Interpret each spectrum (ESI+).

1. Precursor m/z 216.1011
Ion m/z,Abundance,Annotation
81.035,583,
91.053,1676,
93.071,920,
96.046,755,
103.056,3464,
107.076,569,
108.047,563,
121.064,10000,C8H9O+
122.067,676,
123.044,576,C7H7O2+
123.081,609,C8H11O+
132.062,583,
141.025,1808,
145.075,695,
147.093,517,
148.073,715,
170.154,953,
172.086,735,
173.080,589,
174.093,974,
188.074,563,
200.057,589,
214.088,702,
216.102,2345,precursor
Annotation?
Tentative composition C13H14NO2+. A better scan would help confirm this. Retention 0.7 min.

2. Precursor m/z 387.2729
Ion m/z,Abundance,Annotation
96.083,365,
98.100,439,
107.050,443,
138.053,512,C5H9NNaO2+
162.091,374,
176.105,416,C9H15NNaO+
177.054,531,
178.118,2355,
179.117,402,C10H15N2O+
193.053,369,
195.088,397,
196.127,429,
203.070,397,
205.132,10000,C10H18N2NaO+
206.134,1321,
229.093,383,
239.099,356,
244.113,356,
311.110,360,
373.131,351,
385.139,374,
385.171,559,
385.218,466,
Annotation?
Composition C20H36N4NaO2+; not identified further. A better scan would help confirm this. Retention 4.1 min.

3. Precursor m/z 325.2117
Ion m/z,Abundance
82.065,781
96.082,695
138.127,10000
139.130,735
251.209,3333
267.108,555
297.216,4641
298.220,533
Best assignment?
Neutral losses: CO to 297.216. Small ions: 138.127 C9H16N+, 82.065 C5H8N+. Retention 5.7 min.

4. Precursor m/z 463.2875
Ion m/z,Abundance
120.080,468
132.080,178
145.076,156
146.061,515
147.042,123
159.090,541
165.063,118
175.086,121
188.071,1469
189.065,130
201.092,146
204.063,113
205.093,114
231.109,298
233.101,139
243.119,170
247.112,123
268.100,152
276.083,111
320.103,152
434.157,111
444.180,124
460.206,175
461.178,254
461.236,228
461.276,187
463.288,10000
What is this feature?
Small ions: 145.076 C9H9N2+, 120.080 C8H10N+. Possible markers: 120.080 (phenylalanine immonium). Retention 4.5 min.

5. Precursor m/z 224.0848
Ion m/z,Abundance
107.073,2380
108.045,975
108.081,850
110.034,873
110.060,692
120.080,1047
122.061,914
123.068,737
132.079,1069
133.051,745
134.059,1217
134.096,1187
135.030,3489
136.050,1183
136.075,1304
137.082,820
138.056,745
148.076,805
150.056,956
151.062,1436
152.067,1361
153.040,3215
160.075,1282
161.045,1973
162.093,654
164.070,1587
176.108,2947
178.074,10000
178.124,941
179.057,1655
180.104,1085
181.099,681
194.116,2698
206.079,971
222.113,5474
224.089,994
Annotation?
Small ions: 134.096 C9H12N+, 120.080 C8H10N+, 110.060 C6H8NO+, 108.081 C7H10N+. Retention 0.4 min.

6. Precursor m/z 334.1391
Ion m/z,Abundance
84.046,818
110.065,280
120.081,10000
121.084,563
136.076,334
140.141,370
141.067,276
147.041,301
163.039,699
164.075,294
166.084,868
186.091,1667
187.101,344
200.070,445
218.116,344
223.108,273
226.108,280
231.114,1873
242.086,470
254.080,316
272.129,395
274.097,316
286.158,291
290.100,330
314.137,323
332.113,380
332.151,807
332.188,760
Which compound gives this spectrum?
Small ions: 120.081 C8H10N+. Possible markers: 120.081 (phenylalanine immonium). Candidate ion formulas, none certain: C16H20N3O5+ (42% of fragment height). Retention 3.1 min.

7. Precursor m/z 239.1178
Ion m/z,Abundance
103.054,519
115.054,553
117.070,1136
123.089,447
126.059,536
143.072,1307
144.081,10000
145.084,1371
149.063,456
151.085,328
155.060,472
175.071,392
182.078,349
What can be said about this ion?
Candidate ion formulas, none certain: C15H15N2O+ (45% of fragment height). If right, neutral C15H14N2O, [M+H]+. Under C15H15N2O+: fragments: 155.060 C10H7N2+, 144.081 C10H10N+, 117.070 C9H9+, 115.054 C9H7+, 103.054 C8H7+. Retention 3.2 min.

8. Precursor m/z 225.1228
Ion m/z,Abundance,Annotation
105.068,603,
109.075,802,
111.092,603,C6H11N2+
117.070,629,C9H9+
119.089,576,
123.093,530,
125.070,895,C6H9N2O+
133.065,616,C9H9O+
137.070,4890,
138.077,3281,
151.086,1305,C8H11N2O+
151.124,749,
152.061,510,
152.094,3652,C8H12N2O+•
152.146,1259,
153.102,10000,C8H13N2O+
165.019,868,
179.118,802,C10H15N2O+
181.131,1113,
207.108,656,
225.123,1544,precursor
Best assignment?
Tentative composition C11H17N2O3+. The call may need more than this one scan. Retention 3.7 min.

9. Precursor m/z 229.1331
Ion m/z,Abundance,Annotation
97.078,488,
103.057,513,
105.070,7368,C8H9+
106.072,580,
110.049,2032,
125.071,10000,C6H9N2O+
160.087,494,
161.070,525,C9H9N2O+
229.134,2734,precursor
Identity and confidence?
Tentative composition C14H17N2O+. The call may need more than this one scan. Retention 5.0 min.

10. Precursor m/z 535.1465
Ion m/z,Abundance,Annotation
137.022,2454,
147.044,424,C9H7O2+
154.123,316,
163.037,997,
177.054,281,
181.096,701,
195.087,1245,C7H15O6+
233.040,435,
249.126,342,
255.065,1133,C15H11O4+
265.049,1439,C16H9O4+
279.068,309,
281.097,540,
283.059,10000,C16H11O5+
284.061,1251,
285.066,334,
297.078,489,
299.060,327,
301.069,878,C16H13O6+
315.087,316,
325.070,4292,C18H13O6+
326.073,1029,
341.062,406,
342.096,281,
343.085,273,
533.130,360,
533.199,417,
What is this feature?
Tentative composition C25H27O13+. Retention 3.0 min.

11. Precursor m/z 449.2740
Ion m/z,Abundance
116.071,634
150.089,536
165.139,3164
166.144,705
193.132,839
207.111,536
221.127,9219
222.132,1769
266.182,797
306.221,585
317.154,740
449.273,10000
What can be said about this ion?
Small ions: 165.139 C10H17N2+, 116.071 C5H10NO2+. Retention 5.3 min.

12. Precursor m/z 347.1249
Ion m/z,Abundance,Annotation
98.976,441,
139.088,1027,
167.082,10000,C8H11N2O2+
168.084,848,
230.115,821,
258.110,1486,
328.149,430,
345.115,581,
345.172,648,
Which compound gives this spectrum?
C17H19N2O6+; most likely C17H18N2O6 as [M+H]+. No structure assigned. Retention 0.8 min.

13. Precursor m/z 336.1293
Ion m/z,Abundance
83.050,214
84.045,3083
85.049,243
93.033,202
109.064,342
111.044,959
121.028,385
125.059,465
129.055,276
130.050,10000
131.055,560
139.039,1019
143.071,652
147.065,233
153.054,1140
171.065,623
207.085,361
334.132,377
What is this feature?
Small ions: 171.065 C8H11O4+, 153.054 C8H9O3+, 143.071 C7H11O3+, 139.039 C7H7O3+, 130.050 C5H8NO3+, 111.044 C6H7O2+. Retention 0.3 min.

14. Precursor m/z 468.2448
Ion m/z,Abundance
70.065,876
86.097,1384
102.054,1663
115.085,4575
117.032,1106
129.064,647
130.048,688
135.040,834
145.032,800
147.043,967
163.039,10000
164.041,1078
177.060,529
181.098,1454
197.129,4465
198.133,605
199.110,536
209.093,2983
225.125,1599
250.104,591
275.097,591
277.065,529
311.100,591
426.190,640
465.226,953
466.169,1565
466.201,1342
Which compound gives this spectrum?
Small ions: 102.054 C4H8NO2+, 70.065 C4H8N+. Retention 3.1 min.

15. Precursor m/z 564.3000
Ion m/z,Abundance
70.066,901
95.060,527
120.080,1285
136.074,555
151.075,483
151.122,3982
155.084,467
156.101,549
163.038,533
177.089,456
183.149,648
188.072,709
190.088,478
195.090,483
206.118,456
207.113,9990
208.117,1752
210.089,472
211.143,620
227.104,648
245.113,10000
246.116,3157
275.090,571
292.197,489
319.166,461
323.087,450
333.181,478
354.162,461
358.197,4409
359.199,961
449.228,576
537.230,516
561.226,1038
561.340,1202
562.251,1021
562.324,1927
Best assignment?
Small ions: 151.122 C9H15N2+, 95.060 C5H7N2+. Retention 4.7 min.

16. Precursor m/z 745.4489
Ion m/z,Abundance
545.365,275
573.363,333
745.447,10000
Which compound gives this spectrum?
Tentative composition C36H62N6NaO9+. Another ion of the same compound would help confirm this. Retention 6.2 min.

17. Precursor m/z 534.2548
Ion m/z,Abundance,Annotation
84.044,526,C4H6NO+
98.097,514,C6H12N+
110.073,475,
119.048,437,C8H7O+
120.078,475,C3H10N3O2+
129.065,1707,C5H9N2O2+
136.075,10000,C8H10NO+
137.026,420,
137.077,1176,
163.039,1188,C9H7O3+
167.079,811,
175.040,407,
177.054,679,C10H9O3+
191.069,395,
195.078,883,
197.125,437,
212.099,832,
213.093,395,
240.097,2258,C10H14N3O4+
244.102,454,C7H18NO8+
247.106,560,
255.100,407,
257.080,556,
283.060,378,
291.116,386,
295.167,2072,C18H21N3O+•
296.169,696,
299.100,441,
326.114,480,C17H16N3O4+
341.151,382,
358.143,581,C23H20NO3+
372.253,734,C23H34NO3+
403.154,641,
515.237,420,
531.285,569,
532.223,1541,
Best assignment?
C25H36N5O8+; most likely C25H35N5O8 as [M+H]+. No structure assigned. Likely class: Polypeptides. Retention 3.9 min.
Possible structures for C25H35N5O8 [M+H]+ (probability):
  CC(C)CC(NC(=O)C(Cc1ccc(O)cc1)NC(=O)C(CCC(N)=O)NC(=O)C1CCC(=O)N1)C(=O)O (in silico) (8%)
  CCC(C)C(NC(=O)C(Cc1ccc(O)cc1)NC(=O)C(CCC(N)=O)NC(=O)C1CCC(=O)N1)C(=O)O (in silico) (4%)
  none of these (88%)

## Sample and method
Source given for the study: food metagenome
Acquired on: maXis
Extract: ethanol
Material: coffee
Method: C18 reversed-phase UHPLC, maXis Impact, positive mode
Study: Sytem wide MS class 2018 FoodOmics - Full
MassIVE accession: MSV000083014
